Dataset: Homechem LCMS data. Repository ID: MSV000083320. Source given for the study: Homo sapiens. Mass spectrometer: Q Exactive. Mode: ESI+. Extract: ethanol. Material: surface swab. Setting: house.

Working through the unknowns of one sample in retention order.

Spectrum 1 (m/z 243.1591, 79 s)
Dominant (above 20% of base peak):
215.059, 207.101, 207.065, 193.049, 181.049, 179.107 [C11H15O2+], 165.054, 155.070 [C8H11O3+], 140.047 [C7H8O3+•], 123.080, 123.044 [C7H7O2+], 109.065 [C7H9O+], 95.049 [C6H7O+]
Intermediate (5-20%):
233.070, 225.075, 207.137 [C13H19O2+], 197.048, 195.065, 180.041, 179.070, 161.096 [C11H13O+], 153.091 [C9H13O2+], 137.059, 101.060 [C5H9O2+], 99.044 [C5H7O2+], 97.065 [C6H9O+], 95.086 [C7H11+], 81.070 [C6H9+]
-> C13H23O4+; most likely C13H22O4 as [M+H]+. No structure assigned.

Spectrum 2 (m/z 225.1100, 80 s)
Dominant (above 20% of base peak):
225.110 [C10H18NaO4+ precursor], 95.049 [C6H7O+]
Intermediate (5-20%):
207.138, 207.100 [C10H16NaO3+], 149.096, 123.080, 109.065 [C7H9O+], 99.044 [C5H7O2+]
Minor (below 5%):
189.127, 179.107, 167.107 [C10H15O2+], 165.127, 165.091 [C10H13O2+], 161.132, 161.096, 153.091 [C9H13O2+], 147.116, 147.080 [C10H11O+], 141.091 [C8H13O2+], 137.096 [C9H13O+], 121.101, 119.086 [C9H11+], 107.086 [C8H11+], 105.070 [C8H9+], 97.065 [C6H9O+], 95.085 [C7H11+], 93.070 [C7H9+], 81.070 [C6H9+]
-> Best ion formula, uncertain: C10H18NaO4+. Another ion of the same compound would help confirm this.

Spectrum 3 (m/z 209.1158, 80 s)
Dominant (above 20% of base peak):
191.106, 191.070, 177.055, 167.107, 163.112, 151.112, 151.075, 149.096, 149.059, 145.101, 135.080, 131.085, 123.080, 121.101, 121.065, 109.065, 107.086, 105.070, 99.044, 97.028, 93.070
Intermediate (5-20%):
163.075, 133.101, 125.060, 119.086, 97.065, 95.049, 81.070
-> Neutral losses: H2O to 191.106, CH2O2 + H2O to 145.101. Low-mass fragments fit 163.112 C11H15O+, 151.112 C10H15O+, 145.101 C11H13+, 133.101 C10H13+, 131.085 C10H11+, 125.060 C7H9O2+, 121.065 C8H9O+, 119.086 C9H11+, 109.065 C7H9O+, 107.086 C8H11+, 105.070 C8H9+, 99.044 C5H7O2+, 97.065 C6H9O+, 97.028 C5H5O2+, 95.049 C6H7O+, 93.070 C7H9+, 81.070 C6H9+. No confident formula. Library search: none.

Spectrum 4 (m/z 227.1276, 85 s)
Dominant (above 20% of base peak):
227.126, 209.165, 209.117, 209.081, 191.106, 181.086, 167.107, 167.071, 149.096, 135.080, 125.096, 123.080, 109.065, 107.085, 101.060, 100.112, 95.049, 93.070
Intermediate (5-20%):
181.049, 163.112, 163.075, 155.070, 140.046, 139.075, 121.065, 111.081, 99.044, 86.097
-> Neutral losses: H2O to 209.117, 2 H2O to 191.106, C2H6O to 181.086, C2H4O2 to 167.107. Low-mass fragments fit 167.071 C9H11O3+, 163.112 C11H15O+, 121.065 C8H9O+, 111.081 C7H11O+, 109.065 C7H9O+, 107.085 C8H11+, 101.060 C5H9O2+, 99.044 C5H7O2+, 95.049 C6H7O+, 93.070 C7H9+, 86.097 C5H12N+. Possible markers: 86.097 (leucine or isoleucine immonium). No confident formula. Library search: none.

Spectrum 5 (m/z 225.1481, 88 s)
Dominant (above 20% of base peak):
225.149 [C13H21O3+ precursor], 207.138 [C13H19O2+], 207.101, 189.127 [C13H17O+], 189.091, 179.106 [C11H15O2+], 165.128 [C11H17O+], 165.091 [C10H13O2+], 161.096 [C11H13O+], 149.096, 139.075 [C8H11O2+], 137.096 [C9H13O+], 133.101 [C10H13+], 123.080, 121.065 [C8H9O+], 119.086 [C9H11+], 113.060 [C6H9O2+], 111.080 [C7H11O+], 109.065 [C7H9O+], 107.085 [C8H11+], 105.070 [C8H9+], 99.044 [C5H7O2+], 97.065 [C6H9O+], 95.085 [C7H11+], 95.049 [C6H7O+], 93.070 [C7H9+]
Intermediate (5-20%):
167.107 [C10H15O2+], 121.966
-> C13H21O3+; most likely C13H20O3 as [M+H]+. No structure assigned.

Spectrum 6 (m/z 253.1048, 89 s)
Dominant (above 20% of base peak):
253.105 [C11H18NaO5+ precursor]
Intermediate (5-20%):
235.095, 207.100, 193.086 [C11H13O3+], 175.112, 161.096 [C11H13O+], 149.096, 147.080 [C10H11O+], 135.080, 123.080, 121.065 [C8H9O+], 119.085 [C9H11+], 109.065 [C7H9O+], 105.070 [C8H9+], 99.044 [C5H7O2+]
Minor (below 5%):
235.132, 217.121, 207.138, 189.127, 189.090, 165.091 [C10H13O2+], 153.091 [C9H13O2+], 137.060 [C8H9O2+], 133.100 [C10H13+], 97.065 [C6H9O+], 95.085 [C7H11+], 93.070 [C7H9+], 81.070 [C6H9+]
-> Best ion formula, uncertain: C11H18NaO5+. Another ion of the same compound would help confirm this.

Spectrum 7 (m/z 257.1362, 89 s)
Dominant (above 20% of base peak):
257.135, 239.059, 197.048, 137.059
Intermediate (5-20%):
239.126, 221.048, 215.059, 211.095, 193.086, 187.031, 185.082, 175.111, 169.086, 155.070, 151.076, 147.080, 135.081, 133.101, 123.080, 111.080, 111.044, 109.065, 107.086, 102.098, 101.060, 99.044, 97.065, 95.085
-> Best ion formula, uncertain: C11H22NaO5+. A better scan would help confirm this.

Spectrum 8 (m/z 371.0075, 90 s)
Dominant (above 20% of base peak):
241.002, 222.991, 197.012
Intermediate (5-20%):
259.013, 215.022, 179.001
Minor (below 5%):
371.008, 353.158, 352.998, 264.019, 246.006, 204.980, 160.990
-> Likely metal adduct ion.

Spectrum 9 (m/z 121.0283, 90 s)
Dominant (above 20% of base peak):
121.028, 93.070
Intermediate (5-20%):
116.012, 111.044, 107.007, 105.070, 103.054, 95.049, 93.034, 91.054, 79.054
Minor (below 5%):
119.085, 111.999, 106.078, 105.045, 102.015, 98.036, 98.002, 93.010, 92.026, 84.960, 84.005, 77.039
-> Ion formula C7H5O2+; adduct and structure open. May be an in-source fragment.

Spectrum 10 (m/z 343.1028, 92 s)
Dominant (above 20% of base peak):
181.049 [C9H9O4+]
Intermediate (5-20%):
325.092 [C15H17O8+], 155.070 [C8H11O3+], 140.047, 109.028 [C6H5O2+], 81.034 [C5H5O+]
Minor (below 5%):
199.060, 171.065, 85.029 [C4H5O2+]
-> Tentatively COc1cc(C(=O)OCC2OC(O)C(O)C(O)C2O)cc(OC)c1O or a related isomer (C15H20O10, [M+H-H2O]+). Class: Tannins.
Possible structures for C15H20O10 [M+H-H2O]+ (probability): COc1cc(C(=O)OCC2OC(O)C(O)C(O)C2O)cc(OC)c1O, p=0.59; Benzoic acid + 1O, 2MeO, O-Hex, COc1cc(C(=O)OC2OC(CO)C(O)C(O)C2O)cc(OC)c1O, p=0.05; something else, p=0.36

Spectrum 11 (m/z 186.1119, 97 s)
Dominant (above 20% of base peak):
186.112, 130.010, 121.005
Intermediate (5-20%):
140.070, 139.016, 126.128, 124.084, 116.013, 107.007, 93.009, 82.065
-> Best ion formula, uncertain: C9H16NO3+. A better scan would help confirm this. Much of the strong signal is not assigned to this ion.

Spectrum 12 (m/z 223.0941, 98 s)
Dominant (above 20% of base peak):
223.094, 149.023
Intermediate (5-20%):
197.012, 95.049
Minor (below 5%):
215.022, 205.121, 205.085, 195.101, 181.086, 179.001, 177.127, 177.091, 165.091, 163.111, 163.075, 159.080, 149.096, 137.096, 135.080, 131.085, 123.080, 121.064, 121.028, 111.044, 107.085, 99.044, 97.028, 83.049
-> Ion formula C10H16NaO4+; adduct and structure open. A better scan would help confirm this.

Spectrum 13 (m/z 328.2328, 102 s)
Dominant (above 20% of base peak):
283.175 [C12H27O7+], 133.086 [C6H13O3+], 89.060 [C4H9O2+]
Intermediate (5-20%):
328.232 [C14H34NO7+ precursor], 177.112 [C8H17O4+]
Minor (below 5%):
289.879, 195.122 [C8H19O5+], 87.045
-> [M+NH4]+ of C14H30O7; best candidate, uncertain: CCOCCOCCOCCOCCOCCOCCO. Class: Organooxygen compounds.
Possible structures for C14H30O7 [M+NH4]+ (probability): CCOCCOCCOCCOCCOCCOCCO, p=0.63; something else, p=0.37

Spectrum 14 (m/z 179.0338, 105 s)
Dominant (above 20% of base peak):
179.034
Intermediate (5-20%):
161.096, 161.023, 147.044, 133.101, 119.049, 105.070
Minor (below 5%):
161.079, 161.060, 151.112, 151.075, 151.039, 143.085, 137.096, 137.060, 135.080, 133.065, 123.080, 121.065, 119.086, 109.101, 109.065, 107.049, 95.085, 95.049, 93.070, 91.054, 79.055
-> C9H7O4+; most likely C9H6O4 as [M+H]+. No structure assigned.

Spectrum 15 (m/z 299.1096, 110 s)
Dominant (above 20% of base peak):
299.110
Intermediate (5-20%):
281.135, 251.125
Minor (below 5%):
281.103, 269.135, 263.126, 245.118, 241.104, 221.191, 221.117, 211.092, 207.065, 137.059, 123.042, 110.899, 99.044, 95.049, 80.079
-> Low-mass fragments fit 99.044 C5H7O2+, 95.049 C6H7O+. No confident formula. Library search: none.
